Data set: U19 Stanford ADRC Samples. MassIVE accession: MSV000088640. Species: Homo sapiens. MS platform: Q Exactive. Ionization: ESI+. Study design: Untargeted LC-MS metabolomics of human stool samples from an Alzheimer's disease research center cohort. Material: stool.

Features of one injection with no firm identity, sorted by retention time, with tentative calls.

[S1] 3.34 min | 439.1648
[69.0702, 4] <C5H9+>
[115.0756, 4]
[169.0529, 4]
[180.0810, 6] <C13H10N+>
[192.0811, 14] <C14H10N+>
[206.0843, 4]
[207.0920, 100] <C14H11N2+>
[208.0954, 13]
[235.0980, 13] <C14H11N4+>
[385.1772, 5] <C22H21N6O+ (loss of H3ClO)>
-> [M+H]+ of C22H23ClN6O2; a weak lead is CC(O)CCc1nc(Cl)c(CO)n1Cc1ccc(-c2ccccc2-c2nn[nH]n2)cc1 or something close to it.
Possible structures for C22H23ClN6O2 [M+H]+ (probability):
CC(O)CCc1nc(Cl)c(CO)n1Cc1ccc(-c2ccccc2-c2nn[nH]n2)cc1, p=41%
CCCC(O)c1nc(Cl)c(CO)n1Cc1ccc(-c2ccccc2-c2nn[nH]n2)cc1, p=6%
something else, p=53%

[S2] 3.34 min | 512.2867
[99.0441, 83] <C5H7O2+>
[133.1015, 31] <C10H13+>
[135.1172, 48] <C10H15+>
[159.1169, 68] <C12H15+>
[175.1485, 100] <C13H19+>
[201.1278, 90] <C14H17O+>
[247.1330, 98] <C15H19O3+>
[265.1438, 50] <C15H21O4+>
[477.2484, 49] <C26H37O8+ (loss of H2O + NH3)>
[495.2597, 40] <C26H39O9+ (loss of NH3)>
-> Tentative composition C26H42NO9+. Another ion of the same compound would help confirm this.

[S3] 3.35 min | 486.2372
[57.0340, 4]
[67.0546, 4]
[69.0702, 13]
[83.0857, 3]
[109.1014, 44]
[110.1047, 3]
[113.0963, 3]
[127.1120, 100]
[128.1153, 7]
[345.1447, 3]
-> By mass alone: 127.1120 C8H15O+, 109.1014 C8H13+, 69.0702 C5H9+. Ranked ion formulas (unconfirmed): C22H37N3O7P+, score 0.19. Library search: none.

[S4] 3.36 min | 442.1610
[69.0702, 36] <C5H9+>
[111.1170, 7]
[115.0756, 29] <C6H11O2+>
[180.0811, 6] <C13H10N+>
[192.0812, 13] <C14H10N+>
[207.0921, 100] <C14H11N2+>
[208.0956, 33]
[209.0991, 6]
[235.0980, 14] <C14H11N4+>
[385.1774, 5]
-> [M+H]+ of C23H19N7O3; a weak lead is Cc1nc(CO)nc2c1c(O)cc(=O)n2Cc1ccc(-c2ccccc2-c2nn[nH]n2)cc1 or something close to it.

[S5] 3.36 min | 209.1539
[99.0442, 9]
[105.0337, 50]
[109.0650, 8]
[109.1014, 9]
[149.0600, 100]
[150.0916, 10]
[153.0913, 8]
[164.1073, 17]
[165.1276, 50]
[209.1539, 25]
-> C13H21O2+; most likely C13H20O2 as [M+H]+. No structure assigned. Some main peaks are unassigned, so the spectrum may be mixed.

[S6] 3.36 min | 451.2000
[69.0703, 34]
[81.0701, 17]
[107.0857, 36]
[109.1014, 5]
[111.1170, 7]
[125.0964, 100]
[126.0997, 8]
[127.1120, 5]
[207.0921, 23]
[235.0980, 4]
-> By mass alone: 125.0964 C8H13O+, 111.1170 C8H15+, 109.1014 C8H13+, 107.0857 C8H11+, 81.0701 C6H9+, 69.0703 C5H9+. Ranked ion formulas (unconfirmed): C23H32ClN2O5+, score 0.11. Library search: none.

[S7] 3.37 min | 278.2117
[55.0547, 2] <C4H7+>
[80.0497, 21] <C5H6N+>
[83.0857, 2] <C6H11+>
[101.0599, 3] <C5H9O2+>
[103.0577, 6]
[116.0708, 3] <C5H10NO2+>
[125.0964, 3] <C8H13O+>
[189.1123, 3]
[260.1266, 2]
[278.2117, 100] <C17H28NO2+ (precursor)>
-> C17H28NO2+; most likely C17H28NO2 as [M]+. No structure assigned.
Possible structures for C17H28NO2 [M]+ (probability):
12-pyridin-1-ium-1-yldodecanoic acid, O=C(O)CCCCCCCCCCC[n+]1ccccc1, p=40%
something else, p=60%

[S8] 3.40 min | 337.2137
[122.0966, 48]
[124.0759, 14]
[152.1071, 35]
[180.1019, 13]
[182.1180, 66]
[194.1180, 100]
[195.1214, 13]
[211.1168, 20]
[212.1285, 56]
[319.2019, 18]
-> Ranked ion formulas (unconfirmed): C18H29N2O4+, score 0.57. The first would be C18H28N2O4 as [M+H]+. If C18H29N2O4+: fragment formulas: 319.2019 C18H27N2O3+, 212.1285 C11H18NO3+, 194.1180 C11H16NO2+, 182.1180 C10H16NO2+, 180.1019 C10H14NO2+, 152.1071 C9H14NO+, 124.0759 C7H10NO+, 122.0966 C8H12N+. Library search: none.

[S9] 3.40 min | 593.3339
[83.0857, 5] <C6H11+>
[126.0916, 6] <C7H12NO+>
[166.0864, 7] <C9H12NO2+>
[180.1022, 6] <C10H14NO2+>
[285.1599, 9] <C17H21N2O2+>
[343.1655, 39] <C19H23N2O4+>
[344.1730, 100] <C19H24N2O4+•>
[345.1794, 41]
[469.2558, 5]
[470.2647, 8] <C26H36N3O5+>
-> C33H45N4O6+; most likely C33H44N4O6 as [M+H]+. No structure assigned.
Possible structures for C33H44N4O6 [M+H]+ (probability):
CCC1=C(C)C(Cc2[nH]c(C=C3N=C(CC4NC(=O)C(C)C4CC)C(C)=C3CCC(=O)O)c(CCC(=O)O)c2C)NC1=O (in silico), p=16%
something else, p=84%

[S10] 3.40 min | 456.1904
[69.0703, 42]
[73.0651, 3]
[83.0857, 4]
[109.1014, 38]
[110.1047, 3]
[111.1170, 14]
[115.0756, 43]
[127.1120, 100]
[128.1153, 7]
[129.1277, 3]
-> By mass alone: 127.1120 C8H15O+, 115.0756 C6H11O2+, 111.1170 C8H15+, 109.1014 C8H13+, 69.0703 C5H9+. Ranked ion formulas (unconfirmed): C18H34NO10S+, score 0.33. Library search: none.

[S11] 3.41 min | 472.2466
[55.0548, 9] <C4H7+>
[69.0703, 62] <C5H9+>
[83.0857, 22] <C6H11+>
[111.0806, 21] <C7H11O+>
[111.1170, 21] <C8H15+>
[129.0913, 66] <C7H13O2+>
[168.1021, 15] <C9H14NO2+>
[180.1022, 100] <C10H14NO2+>
[303.1706, 18] <C17H23N2O3+>
[347.1603, 18] <C18H23N2O5+>
-> Tentative composition C25H34N3O6+. A better scan would help confirm this.

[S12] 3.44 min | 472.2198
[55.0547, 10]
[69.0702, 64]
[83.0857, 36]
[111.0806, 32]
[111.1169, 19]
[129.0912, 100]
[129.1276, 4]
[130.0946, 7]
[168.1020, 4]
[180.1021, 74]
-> By mass alone: 129.0912 C7H13O2+, 111.1169 C8H15+, 111.0806 C7H11O+, 83.0857 C6H11+, 69.0702 C5H9+, 55.0547 C4H7+. Formula: undetermined. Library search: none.

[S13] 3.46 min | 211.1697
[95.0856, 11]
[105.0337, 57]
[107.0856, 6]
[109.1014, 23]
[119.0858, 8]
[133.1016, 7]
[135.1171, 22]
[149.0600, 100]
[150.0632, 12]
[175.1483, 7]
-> C13H23O2+; most likely C13H22O2 as [M+H]+. No structure assigned. Some main peaks are unassigned, so the spectrum may be mixed.

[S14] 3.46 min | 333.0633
[55.0547, 9] <C4H7+>
[93.0700, 6] <C7H9+>
[101.0598, 12] <C5H9O2+>
[107.0856, 6] <C8H11+>
[109.0650, 8] <C7H9O+>
[149.0599, 25] <C9H9O2+>
[232.1122, 37]
[233.1159, 13]
[279.1958, 8]
[333.0630, 100] <C12H14N4NaO4S+ (precursor)>
-> Ion formula C12H14N4NaO4S+; adduct and structure open. Another ion of the same compound would help confirm this.

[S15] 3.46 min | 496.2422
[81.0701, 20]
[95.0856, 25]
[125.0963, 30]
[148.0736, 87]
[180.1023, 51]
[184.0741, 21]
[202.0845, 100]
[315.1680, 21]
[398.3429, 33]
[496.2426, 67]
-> By mass alone: 125.0963 C8H13O+, 95.0856 C7H11+, 81.0701 C6H9+. Ranked ion formulas (unconfirmed): C25H35N3NaO6+, score 0.11. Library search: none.

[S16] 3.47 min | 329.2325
[81.0701, 64] <C6H9+>
[95.0856, 57] <C7H11+>
[123.0807, 77] <C8H11O+>
[125.0964, 60] <C8H13O+>
[127.1119, 55] <C8H15O+>
[155.1068, 55] <C9H15O2+>
[169.0862, 100] <C9H13O3+>
[293.0923, 65]
[311.1031, 86]
[313.1649, 60]
-> Tentative composition C18H33O5+.

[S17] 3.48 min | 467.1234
[69.0702, 9] <C5H9+>
[81.0701, 9] <C6H9+>
[95.0855, 10] <C7H11+>
[180.0810, 20] <C13H10N+>
[190.0654, 19] <C14H8N+>
[206.0833, 13] <C14H10N2+•>
[207.0921, 100] <C14H11N2+>
[208.0953, 11]
[235.0979, 54] <C14H11N4+>
[266.1024, 14]
-> Tentative composition C22H20ClN6O4+.
Possible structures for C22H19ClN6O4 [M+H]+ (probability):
O=Cc1c(Cl)nc(C(O)CCC(=O)O)n1Cc1ccc(-c2ccccc2-c2nn[nH]n2)cc1 (in silico), p=10%
something else, p=90%

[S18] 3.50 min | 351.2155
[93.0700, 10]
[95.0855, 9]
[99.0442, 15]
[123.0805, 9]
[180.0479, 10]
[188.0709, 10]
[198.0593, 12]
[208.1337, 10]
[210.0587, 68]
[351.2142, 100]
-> By mass alone: 123.0805 C8H11O+, 99.0442 C5H7O2+, 95.0855 C7H11+, 93.0700 C7H9+. Formula: undetermined. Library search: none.

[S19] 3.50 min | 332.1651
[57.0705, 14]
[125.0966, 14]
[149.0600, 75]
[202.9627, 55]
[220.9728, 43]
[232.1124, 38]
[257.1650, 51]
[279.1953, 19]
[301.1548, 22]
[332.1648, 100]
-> By mass alone: 125.0966 C8H13O+, 57.0705 C4H9+. Formula: undetermined. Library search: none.

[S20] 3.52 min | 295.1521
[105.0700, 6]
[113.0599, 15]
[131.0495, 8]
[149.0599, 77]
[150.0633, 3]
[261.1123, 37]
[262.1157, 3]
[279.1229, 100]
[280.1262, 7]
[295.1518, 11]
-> Tentative composition C14H24NaO5+. Another ion of the same compound would help confirm this.

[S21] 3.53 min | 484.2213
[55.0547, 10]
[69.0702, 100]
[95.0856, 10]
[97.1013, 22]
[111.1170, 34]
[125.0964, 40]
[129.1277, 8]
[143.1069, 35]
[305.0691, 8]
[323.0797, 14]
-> By mass alone: 143.1069 C8H15O2+, 129.1277 C8H17O+, 125.0964 C8H13O+, 111.1170 C8H15+, 97.1013 C7H13+, 95.0856 C7H11+, 69.0702 C5H9+, 55.0547 C4H7+. Ranked ion formulas (unconfirmed): C20H38NO10S+, score 0.46. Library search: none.

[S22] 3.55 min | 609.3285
[87.0442, 5] <C4H7O2+>
[89.0598, 32]
[124.0760, 7] <C7H10NO+>
[133.0862, 14]
[180.1021, 100] <C10H14NO2+>
[181.1056, 12]
[303.1705, 46] <C17H23N2O3+>
[304.1741, 8]
[317.1500, 11] <C17H21N2O4+>
[318.1523, 6]
-> Tentative composition C33H45N4O7+. Class: Tetrapyrroles and derivatives.

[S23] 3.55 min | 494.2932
[99.0442, 3]
[109.1011, 4] <C8H13+>
[149.0962, 4] <C10H13O+>
[180.1020, 5] <C10H14NO2+>
[265.1049, 4] <C18H17S+>
[396.3262, 35] <C27H42NO+ (loss of H2O4S)>
[397.3298, 10]
[414.3368, 100] <C27H44NO2+ (loss of SO3)>
[415.3402, 35]
[494.2938, 13] <C27H44NO5S+ (precursor)>
-> C27H44NO5S+; most likely C27H43NO5S as [M+H]+. No structure assigned.

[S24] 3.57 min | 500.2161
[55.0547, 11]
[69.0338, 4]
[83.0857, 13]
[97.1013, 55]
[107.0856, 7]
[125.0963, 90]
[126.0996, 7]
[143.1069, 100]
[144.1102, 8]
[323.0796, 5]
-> By mass alone: 143.1069 C8H15O2+, 125.0963 C8H13O+, 107.0856 C8H11+, 97.1013 C7H13+, 83.0857 C6H11+, 55.0547 C4H7+. Ranked ion formulas (unconfirmed): C27H31N3NaO5+, score 0.16. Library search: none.

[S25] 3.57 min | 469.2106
[55.0548, 12] <C4H7+>
[67.0546, 10] <C5H7+>
[69.0702, 100] <C5H9+>
[97.1013, 29] <C7H13+>
[109.1013, 19] <C8H13+>
[111.1170, 28] <C8H15+>
[125.0963, 47] <C8H13O+>
[127.1120, 11] <C8H15O+>
[143.1069, 34] <C8H15O2+>
[345.1446, 76]
-> Tentative composition C20H37O10S+. Another ion of the same compound would help confirm this.

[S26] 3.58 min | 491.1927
[69.0702, 64] <C5H9+>
[81.0702, 12] <C6H9+>
[107.0858, 12] <C8H11+>
[109.1014, 14] <C8H13+>
[111.1169, 15] <C8H15+>
[165.0888, 41] <C8H14NaO2+>
[180.1022, 43]
[265.1048, 100]
[266.1085, 11]
[345.0615, 28] <C12H18NaO8S+>
-> Tentative composition C20H36NaO10S+.

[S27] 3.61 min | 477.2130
[69.0702, 29] <C5H9+>
[89.0598, 11] <C4H9O2+>
[133.0862, 7] <C6H13O3+>
[151.1095, 7] <C8H16NaO+>
[169.1200, 9] <C8H18NaO2+>
[202.9625, 57] <C4H4NaO6S+>
[220.9728, 100] <C4H6NaO7S+>
[251.1255, 25] <C12H20NaO4+>
[331.0823, 34] <C12H20NaO7S+>
[349.0933, 7] <C12H22NaO8S+>
-> C20H38NaO9S+; most likely C20H38O9S as [M+Na]+. No structure assigned. Class: Fatty Acyls.

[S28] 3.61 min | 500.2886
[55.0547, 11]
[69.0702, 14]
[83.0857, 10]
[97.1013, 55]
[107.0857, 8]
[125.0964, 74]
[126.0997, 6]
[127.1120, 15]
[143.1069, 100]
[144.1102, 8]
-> By mass alone: 143.1069 C8H15O2+, 127.1120 C8H15O+, 125.0964 C8H13O+, 107.0857 C8H11+, 97.1013 C7H13+, 83.0857 C6H11+, 69.0702 C5H9+, 55.0547 C4H7+. Ranked ion formulas (unconfirmed): C22H46NO9S+, score 0.31. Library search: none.

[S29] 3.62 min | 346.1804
[55.0547, 9] <C4H7+>
[59.0496, 2]
[83.0493, 3] <C5H7O+>
[101.0598, 10] <C5H9O2+>
[246.1279, 52] <C18H16N+>
[247.1313, 10]
[346.1803, 100] <C23H24NO2+ (precursor)>
-> Tentative composition C23H24NO2+.

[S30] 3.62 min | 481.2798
[71.0496, 19] <C4H7O+>
[81.0701, 31] <C6H9+>
[95.0856, 34] <C7H11+>
[99.0442, 29] <C5H7O2+>
[107.0858, 19] <C8H11+>
[109.1014, 54] <C8H13+>
[127.1121, 100] <C8H15O+>
[180.1023, 37]
[357.1812, 34]
[359.1599, 33]
-> C26H41O8+; most likely C26H40O8 as [M+H]+. No structure assigned. A better scan would help confirm this.

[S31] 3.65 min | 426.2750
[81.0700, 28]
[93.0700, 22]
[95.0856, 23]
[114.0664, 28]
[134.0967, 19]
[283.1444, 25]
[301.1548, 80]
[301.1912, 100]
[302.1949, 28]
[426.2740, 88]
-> Ranked ion formulas (unconfirmed): C25H36N3O3+, score 0.53. The first would be C25H35N3O3 as [M+H]+. If C25H36N3O3+: main product ions: 301.1912 C18H25N2O2+, 301.1548 C17H21N2O3+, 283.1444 C17H19N2O2+, 134.0967 C9H12N+, 114.0664 C4H8N3O+, 95.0856 C7H11+, 93.0700 C7H9+, 81.0700 C6H9+. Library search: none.

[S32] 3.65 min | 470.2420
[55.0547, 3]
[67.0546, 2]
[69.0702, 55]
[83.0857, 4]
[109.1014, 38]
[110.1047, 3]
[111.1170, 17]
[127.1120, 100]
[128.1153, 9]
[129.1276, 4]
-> By mass alone: 127.1120 C8H15O+, 111.1170 C8H15+, 109.1014 C8H13+, 69.0702 C5H9+. Ranked ion formulas (unconfirmed): C20H40NO9S+, score 0.29. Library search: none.

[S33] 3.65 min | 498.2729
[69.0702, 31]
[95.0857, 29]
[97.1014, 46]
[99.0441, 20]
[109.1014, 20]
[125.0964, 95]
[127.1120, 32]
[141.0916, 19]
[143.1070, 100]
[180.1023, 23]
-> By mass alone: 143.1070 C8H15O2+, 141.0916 C8H13O2+, 127.1120 C8H15O+, 125.0964 C8H13O+, 109.1014 C8H13+, 99.0441 C5H7O2+, 97.1014 C7H13+, 95.0857 C7H11+, 69.0702 C5H9+. Ranked ion formulas (unconfirmed): C22H44NO9S+, score 0.12. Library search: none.

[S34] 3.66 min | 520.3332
[87.0442, 11] <C4H7O2+>
[89.0598, 100] <C4H9O2+ (*CCOCCO)>
[109.1015, 14] <C8H13+>
[127.1122, 11] <C8H15O+>
[133.0862, 62] <C6H13O3+ (*CCOCCOCCO)>
[177.1124, 9] <C8H17O4+ (*CCOCCOCCOCCO)>
[180.1022, 18] <C10H14NO2+>
[249.1098, 10]
[262.1589, 9] <C19H20N+>
[263.1628, 9]
-> [M+NH4]+ of C22H46O12, probably undecaethylene glycol, OCCOCCOCCOCCOCCOCCOCCOCCOCCOCCOCCO. Class: Organooxygen compounds.
Possible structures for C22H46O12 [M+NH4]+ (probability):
undecaethylene glycol, OCCOCCOCCOCCOCCOCCOCCOCCOCCOCCOCCO, p=73%
something else, p=27%
